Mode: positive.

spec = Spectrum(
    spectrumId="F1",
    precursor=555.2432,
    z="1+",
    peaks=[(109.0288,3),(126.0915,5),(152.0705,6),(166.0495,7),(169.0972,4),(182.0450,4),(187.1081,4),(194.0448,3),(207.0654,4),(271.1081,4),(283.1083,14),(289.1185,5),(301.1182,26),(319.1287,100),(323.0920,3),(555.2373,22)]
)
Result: Tentative composition C25H40NaO12+. Another ion of the same compound would help confirm this. Much of the strong signal is not assigned to this ion. Retention time: 284 s.

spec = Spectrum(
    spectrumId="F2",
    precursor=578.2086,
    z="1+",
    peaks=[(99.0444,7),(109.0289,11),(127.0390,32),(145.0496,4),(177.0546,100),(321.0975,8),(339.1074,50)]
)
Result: [M+NH4]+ of C24H32O15; a weak lead is COc1cc(C=CC(=O)OCC2OC(CO)(OC3OC(COC(C)=O)C(O)C(O)C3O)C(O)C2O)ccc1O or something close to it. Class: Cinnamic acids and derivatives. Retention time: 276 s.
Possible structures for C24H32O15 [M+NH4]+ (probability): 0.23 COc1cc(C=CC(=O)OCC2OC(CO)(OC3OC(COC(C)=O)C(O)C(O)C3O)C(O)C2O)ccc1O | 0.77 none of these
Peaks: 339.1074 C16H19O8+ | 321.0975 C16H17O7+ | 177.0546 C10H9O3+ | 145.0496 C6H9O4+ | 109.0289 C6H5O2+ | 99.0444 C5H7O2+

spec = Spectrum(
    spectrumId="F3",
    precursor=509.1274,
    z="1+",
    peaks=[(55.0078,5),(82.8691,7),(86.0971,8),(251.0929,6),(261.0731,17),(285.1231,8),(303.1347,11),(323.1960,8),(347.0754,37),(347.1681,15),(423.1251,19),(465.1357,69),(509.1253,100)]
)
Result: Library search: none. No formula scored well. Losses from the precursor: C6H10O5 to 347.0754. Low-mass fragments fit 86.0971 C5H12N+. Retention time: 263 s.

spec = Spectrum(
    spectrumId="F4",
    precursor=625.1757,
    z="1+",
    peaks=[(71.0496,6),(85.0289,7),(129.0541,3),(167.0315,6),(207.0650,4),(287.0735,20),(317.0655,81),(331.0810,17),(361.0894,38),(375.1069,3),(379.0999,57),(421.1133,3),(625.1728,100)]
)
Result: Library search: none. No formula scored well. Low-mass fragments fit 85.0289 C4H5O2+, 71.0496 C4H7O+. Retention time: 279 s.

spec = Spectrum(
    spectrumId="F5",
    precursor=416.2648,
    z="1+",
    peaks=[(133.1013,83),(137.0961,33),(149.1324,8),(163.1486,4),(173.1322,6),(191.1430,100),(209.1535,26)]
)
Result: Ion C21H38NO7+, likely [M+NH4]+ of C21H34O7; structure open. Retention time: 288 s.
Peaks: 209.1535 C13H21O2+ | 191.1430 C13H19O+ | 173.1322 C13H17+ | 163.1486 C12H19+ | 149.1324 C11H17+ | 137.0961 C9H13O+ | 133.1013 C10H13+

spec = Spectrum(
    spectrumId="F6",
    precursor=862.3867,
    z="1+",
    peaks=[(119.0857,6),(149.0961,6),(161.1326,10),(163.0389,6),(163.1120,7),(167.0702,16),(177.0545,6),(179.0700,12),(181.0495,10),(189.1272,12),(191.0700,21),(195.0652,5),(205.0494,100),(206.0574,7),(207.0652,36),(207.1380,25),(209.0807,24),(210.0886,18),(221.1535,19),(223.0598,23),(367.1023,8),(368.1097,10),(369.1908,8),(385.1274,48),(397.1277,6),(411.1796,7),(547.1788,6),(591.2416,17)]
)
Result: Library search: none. No formula scored well. Low-mass fragments fit 163.1120 C11H15O+, 161.1326 C12H17+, 119.0857 C9H11+. Retention time: 281 s.

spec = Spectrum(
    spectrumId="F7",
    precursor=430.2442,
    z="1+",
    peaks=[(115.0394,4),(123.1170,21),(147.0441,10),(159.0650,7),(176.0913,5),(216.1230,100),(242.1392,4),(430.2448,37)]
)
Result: Likely COC(=O)CCC(=O)OCCN1C(C)(C)CC(OC(=O)CCC(=O)OC)CC1(C)C (C21H35NO8, [M+H]+). Class: Carboxylic acids and derivatives. Retention time: 276 s.
Possible structures for C21H35NO8 [M+H]+ (probability): 0.77 COC(=O)CCC(=O)OCCN1C(C)(C)CC(OC(=O)CCC(=O)OC)CC1(C)C | 0.23 none of these
Peaks: 430.2448 precursor | 216.1230 C10H18NO4+ | 176.0913 C7H14NO4+ | 159.0650 C7H11O4+ (*CCOC(=O)CCC(=O)OC) | 147.0441 C9H7O2+ | 123.1170 C9H15+

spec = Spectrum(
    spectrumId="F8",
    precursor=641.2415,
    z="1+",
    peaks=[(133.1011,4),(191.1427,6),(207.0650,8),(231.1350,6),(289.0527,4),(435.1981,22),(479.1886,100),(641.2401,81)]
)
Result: Tentative composition C28H42NaO15+. Retention time: 285 s.
Peaks: 641.2401 precursor | 479.1886 C22H32NaO10+ | 435.1981 C21H32NaO8+ | 289.0527 C9H14NaO9+ | 231.1350 C13H20NaO2+ | 207.0650 C11H11O4+ | 191.1427 C13H19O+ | 133.1011 C10H13+

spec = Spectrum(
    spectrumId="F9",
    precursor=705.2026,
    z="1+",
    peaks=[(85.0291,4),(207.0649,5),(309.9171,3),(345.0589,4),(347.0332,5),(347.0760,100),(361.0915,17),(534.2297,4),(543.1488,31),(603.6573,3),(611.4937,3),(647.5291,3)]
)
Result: Ion C33H37O17+, likely [M+H]+ of C33H36O17; structure open. Class: Flavonoids. Retention time: 293 s.
Peaks: 543.1488 C27H27O12+ | 361.0915 C18H17O8+ | 347.0760 C17H15O8+ | 207.0649 C11H11O4+ | 85.0291 C4H5O2+

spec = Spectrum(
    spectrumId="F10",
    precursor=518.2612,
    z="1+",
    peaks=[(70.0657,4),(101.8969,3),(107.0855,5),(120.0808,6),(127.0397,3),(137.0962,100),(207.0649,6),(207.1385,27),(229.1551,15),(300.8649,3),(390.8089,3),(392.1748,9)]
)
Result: Tentative composition C24H40NO11+. This scan alone may not settle the call. Retention time: 278 s.
Peaks: 207.1385 C13H19O2+ | 207.0649 C11H11O4+ | 137.0962 C9H13O+ | 107.0855 C8H11+

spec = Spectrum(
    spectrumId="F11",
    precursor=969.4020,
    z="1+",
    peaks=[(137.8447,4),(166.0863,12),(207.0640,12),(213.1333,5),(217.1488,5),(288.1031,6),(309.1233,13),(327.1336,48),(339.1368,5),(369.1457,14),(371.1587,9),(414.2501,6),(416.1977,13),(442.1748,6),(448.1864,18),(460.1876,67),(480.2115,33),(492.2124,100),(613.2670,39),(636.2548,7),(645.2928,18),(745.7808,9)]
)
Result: Ion C47H61N4O18+, likely [M+H]+ of C47H60N4O18; structure open. Retention time: 290 s.
Possible structures for C47H60N4O18 [M+H]+ (probability): 0.04 C=CC1=C(C)C(Cc2[nH]c(C3c4[nH]c(Cc5[nH]c(C=O)c(C)c5CCOC5OC(COC6OC(CO)C(O)C(O)C6O)C(O)C(O)C5O)c(C)c4C(=O)C3C(=O)OC)c(CCC(=O)O)c2C)NC1=O (in silico) | 0.03 C=CC1=C(C)C(Cc2[nH]c(C3c4[nH]c(Cc5[nH]c(C=O)c(C)c5CCOC5OC(CO)C(O)C(O)C5OC5OC(CO)C(O)C(O)C5O)c(C)c4C(=O)C3C(=O)OC)c(CCC(=O)O)c2C)NC1=O (in silico) | 0.03 C=CC1=C(C)C(Cc2[nH]c(C3c4[nH]c(Cc5[nH]c(C=O)c(C)c5CCOC5OC(CO)C(O)C(O)C5O)c(C)c4C(=O)C3C(=O)OC)c(CCC(=O)OC3OC(CO)C(O)C(O)C3O)c2C)NC1=O (in silico) | 0.90 none of these
Peaks: 645.2928 C35H41N4O8+ | 636.2548 C33H38N3O10+ | 492.2124 C27H30N3O6+ | 480.2115 C26H30N3O6+ | 460.1876 C26H26N3O5+ | 448.1864 C25H26N3O5+ | 442.1748 C26H24N3O4+ | 416.1977 C25H26N3O3+ | 414.2501 C21H36NO7+ | 371.1587 C20H23N2O5+ | 369.1457 C20H21N2O5+ | 327.1336 C18H19N2O4+ | 309.1233 C18H17N2O3+ | 207.0640 C9H9N3O3+• | 166.0863 C9H12NO2+

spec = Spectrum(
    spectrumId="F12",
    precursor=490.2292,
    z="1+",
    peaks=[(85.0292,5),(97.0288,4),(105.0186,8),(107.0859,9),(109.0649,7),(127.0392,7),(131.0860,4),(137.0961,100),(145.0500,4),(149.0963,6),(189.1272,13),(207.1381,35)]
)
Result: Tentative composition C22H36NO11+. Retention time: 277 s.
Peaks: 207.1381 C13H19O2+ | 189.1272 C13H17O+ | 149.0963 C10H13O+ | 145.0500 C6H9O4+ | 137.0961 C9H13O+ | 131.0860 C10H11+ | 109.0649 C7H9O+ | 107.0859 C8H11+ | 105.0186 C3H5O4+ | 85.0292 C4H5O2+

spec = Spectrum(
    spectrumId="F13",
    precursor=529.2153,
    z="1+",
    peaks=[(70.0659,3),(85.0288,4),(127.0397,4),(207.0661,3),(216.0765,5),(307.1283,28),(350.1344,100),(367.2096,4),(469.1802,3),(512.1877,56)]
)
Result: Ion C22H33N4O11+, likely [M+NH4]+ of C22H29N3O11; structure open. Retention time: 266 s.
Peaks: 512.1877 C22H30N3O11+ (loss of NH3) | 350.1344 C16H20N3O6+ | 307.1283 C15H19N2O5+ | 216.0765 C11H10N3O2+ | 85.0288 C4H5O2+

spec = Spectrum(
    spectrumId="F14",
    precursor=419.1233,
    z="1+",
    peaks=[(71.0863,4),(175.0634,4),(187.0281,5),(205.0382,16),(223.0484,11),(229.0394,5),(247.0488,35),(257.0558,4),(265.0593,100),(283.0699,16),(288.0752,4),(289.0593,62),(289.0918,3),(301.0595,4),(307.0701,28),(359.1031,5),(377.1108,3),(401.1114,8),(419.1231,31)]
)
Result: Reads as metal adduct ion. Retention time: 291 s.

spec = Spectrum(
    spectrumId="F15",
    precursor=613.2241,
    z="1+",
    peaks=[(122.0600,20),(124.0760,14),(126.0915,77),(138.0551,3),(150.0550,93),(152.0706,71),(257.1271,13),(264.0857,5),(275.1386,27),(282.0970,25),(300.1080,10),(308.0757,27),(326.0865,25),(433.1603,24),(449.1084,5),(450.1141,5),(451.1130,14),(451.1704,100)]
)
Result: Ion C31H37N2O9S+, likely [M+H]+ of C31H36N2O9S; structure open. This scan alone may not settle the call. Retention time: 282 s.
Peaks: 451.1130 C23H19N2O8+ | 300.1080 C13H18NO7+ | 282.0970 C13H16NO6+ | 275.1386 C15H19N2O3+ | 257.1271 C12H19NO5+• | 152.0706 C8H10NO2+ | 150.0550 C8H8NO2+ | 126.0915 C7H12NO+ | 124.0760 C7H10NO+ | 122.0600 C7H8NO+

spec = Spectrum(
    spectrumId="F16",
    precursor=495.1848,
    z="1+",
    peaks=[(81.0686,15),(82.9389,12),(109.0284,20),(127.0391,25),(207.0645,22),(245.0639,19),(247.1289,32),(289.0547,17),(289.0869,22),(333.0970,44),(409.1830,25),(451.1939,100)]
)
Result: Ion C22H32NaO11+, likely [M+Na]+ of C22H32O11; structure open. This scan alone may not settle the call. Retention time: 279 s.
Peaks: 451.1939 C21H32NaO9+ (loss of CO2) | 409.1830 C19H30NaO8+ (loss of C3H2O3) | 245.0639 C8H14NaO7+ | 207.0645 C11H11O4+ | 109.0284 C6H5O2+

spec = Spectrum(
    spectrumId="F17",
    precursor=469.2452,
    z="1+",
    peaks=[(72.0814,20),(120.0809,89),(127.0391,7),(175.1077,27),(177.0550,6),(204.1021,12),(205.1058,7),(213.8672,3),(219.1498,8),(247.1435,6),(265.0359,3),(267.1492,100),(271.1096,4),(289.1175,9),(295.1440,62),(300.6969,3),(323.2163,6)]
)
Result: Ion C25H33N4O5+, likely [M+H]+ of C25H32N4O5; structure open. Retention time: 264 s.
Possible structures for C25H32N4O5 [M+H]+ (probability): 0.06 CC(C)C(NC(=O)CNC(=O)C(Cc1ccccc1)NC(=O)C(N)Cc1ccccc1)C(=O)O (in silico) | 0.05 CC(C)C(NC(=O)C(Cc1ccccc1)NC(=O)C(N)Cc1ccccc1)C(=O)NCC(=O)O (in silico) | 0.89 none of these
Peaks: 295.1440 C18H19N2O2+ | 289.1175 C15H17N2O4+ | 267.1492 C17H19N2O+ | 247.1435 C14H19N2O2+ | 219.1498 C13H19N2O+ | 204.1021 C12H14NO2+ | 177.0550 C10H9O3+ | 175.1077 C7H15N2O3+ | 120.0809 C8H10N+ | 72.0814 C4H10N+

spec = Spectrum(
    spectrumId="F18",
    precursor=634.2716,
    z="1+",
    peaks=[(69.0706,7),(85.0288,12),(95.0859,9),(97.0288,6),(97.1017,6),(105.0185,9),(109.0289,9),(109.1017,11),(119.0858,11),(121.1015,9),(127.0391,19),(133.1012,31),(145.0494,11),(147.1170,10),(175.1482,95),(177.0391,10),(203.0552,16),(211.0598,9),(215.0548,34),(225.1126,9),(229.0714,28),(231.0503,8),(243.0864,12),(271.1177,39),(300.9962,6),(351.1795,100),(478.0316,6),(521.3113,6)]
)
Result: Ion C28H44NO15+, likely [M+NH4]+ of C28H40O15; structure open. Retention time: 283 s.
Peaks: 351.1795 C19H27O6+ | 271.1177 C13H19O6+ | 243.0864 C11H15O6+ | 231.0503 C9H11O7+ | 229.0714 C10H13O6+ | 225.1126 C12H17O4+ | 215.0548 C9H11O6+ | 211.0598 C10H11O5+ | 203.0552 C8H11O6+ | 177.0391 C6H9O6+ | 175.1482 C13H19+ | 147.1170 C11H15+ | 145.0494 C6H9O4+ | 133.1012 C10H13+ | 121.1015 C9H13+ | 119.0858 C9H11+ | 109.1017 C8H13+ | 109.0289 C6H5O2+ | 105.0185 C3H5O4+ | 97.1017 C7H13+ | 97.0288 C5H5O2+ | 95.0859 C7H11+ | 85.0288 C4H5O2+ | 69.0706 C5H9+

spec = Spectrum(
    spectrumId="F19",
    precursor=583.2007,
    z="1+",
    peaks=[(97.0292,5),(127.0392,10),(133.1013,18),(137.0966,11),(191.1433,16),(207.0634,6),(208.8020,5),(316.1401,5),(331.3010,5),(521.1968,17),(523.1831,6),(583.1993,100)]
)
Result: Ion C25H36NaO14+, likely [M+Na]+ of C25H36O14; structure open. This scan alone may not settle the call. Retention time: 288 s.
Peaks: 583.1993 precursor | 523.1831 C25H31O12+ (loss of H5NaO2) | 207.0634 C9H12NaO4+ | 191.1433 C13H19O+ | 137.0966 C9H13O+ | 133.1013 C10H13+ | 97.0292 C5H5O2+

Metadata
Source: Ananas comosus
MS platform: Orbitrap Fusion
Study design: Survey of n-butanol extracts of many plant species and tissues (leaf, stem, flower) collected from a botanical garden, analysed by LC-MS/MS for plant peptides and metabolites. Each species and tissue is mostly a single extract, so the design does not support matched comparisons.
Material: leaf
Setting: botanical garden, adult live plants
Study: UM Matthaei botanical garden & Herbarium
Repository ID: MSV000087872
